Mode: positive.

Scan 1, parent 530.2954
383.2271 19
286.1740 43 C13H24N3O4+
269.1563 25
229.1523 100 C11H21N2O3+
213.0848 20 C9H13N2O4+
155.0804 38 C7H11N2O2+
136.0713 44 C3H10N3O3+
129.0992 44
127.0826 20
120.0784 19 C8H10N+
ID: [M+H]+ of C27H39N5O6; a weak lead is CCC(C)C(NC(=O)C1CCCN1C(=O)CNC(=O)C1CCCN1C(=O)C(N)Cc1ccccc1)C(=O)O or something close to it. This scan alone may not settle the call. RT = 222 s.
Chance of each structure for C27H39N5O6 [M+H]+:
  CCC(C)C(NC(=O)C1CCCN1C(=O)CNC(=O)C1CCCN1C(=O)C(N)Cc1ccccc1)C(=O)O 0.29
  CC(C)CC(NC(=O)C1CCCN1C(=O)CNC(=O)C1CCCN1C(=O)C(N)Cc1ccccc1)C(=O)O (in silico) 0.07
  CCC(C)C(NC(=O)C1CCCN1C(=O)C(Cc1ccccc1)NC(=O)C1CCCN1C(=O)CN)C(=O)O 0.03
  not listed 0.61

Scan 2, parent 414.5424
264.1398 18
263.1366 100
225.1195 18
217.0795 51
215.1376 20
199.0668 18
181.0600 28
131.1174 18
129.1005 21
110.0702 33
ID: Not annotated. RT = 217 s

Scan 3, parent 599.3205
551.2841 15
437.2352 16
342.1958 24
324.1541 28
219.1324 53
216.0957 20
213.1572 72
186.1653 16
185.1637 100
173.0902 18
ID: No annotation. RT = 218 s

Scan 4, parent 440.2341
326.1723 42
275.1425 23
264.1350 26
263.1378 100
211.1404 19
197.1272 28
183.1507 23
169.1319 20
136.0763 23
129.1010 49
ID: Unknown. RT = 217 s

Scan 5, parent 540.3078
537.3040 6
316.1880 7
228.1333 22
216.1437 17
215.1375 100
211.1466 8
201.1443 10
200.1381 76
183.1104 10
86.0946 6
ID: Low-mass fragments fit 86.0946 C5H12N+. RT = 222 s

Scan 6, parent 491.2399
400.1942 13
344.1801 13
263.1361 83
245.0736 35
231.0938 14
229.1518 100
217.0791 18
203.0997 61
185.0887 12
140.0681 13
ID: Not annotated. RT = 212 s

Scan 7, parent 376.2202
229.1522 73 C11H21N2O3+
226.1175 20 C10H16N3O3+
217.1321 10 C13H17N2O+
197.1253 10 C10H17N2O2+
183.1503 28
120.0795 100 C8H10N+
110.0679 9
103.0555 12
98.0659 9
86.0954 25 C5H12N+
ID: Ion C20H30N3O4+, likely [M+H]+ of C20H29N3O4; structure open. RT = 226 s.
Chance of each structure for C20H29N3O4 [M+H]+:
  Phe-Pro-Ile, CCC(C)C(NC(=O)C1CCCN1C(=O)C(N)Cc1ccccc1)C(=O)O 0.15
  CC(C)C(NC(=O)C1CCN(C(=O)C(N)Cc2ccccc2)CC1)C(=O)O 0.13
  not listed 0.72

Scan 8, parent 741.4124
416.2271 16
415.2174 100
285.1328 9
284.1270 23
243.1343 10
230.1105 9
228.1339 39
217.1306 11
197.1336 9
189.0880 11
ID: No confident match or formula. RT = 220 s

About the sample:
Organism or sample type: Mus musculus
Acquired on: maXis
Preparation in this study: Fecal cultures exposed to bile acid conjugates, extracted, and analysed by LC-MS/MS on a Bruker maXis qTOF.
Treatment: Gly-conjugated bile acid
Material: fecal culture
Method: LC-MS maXis
Dose: 50 uM
Study: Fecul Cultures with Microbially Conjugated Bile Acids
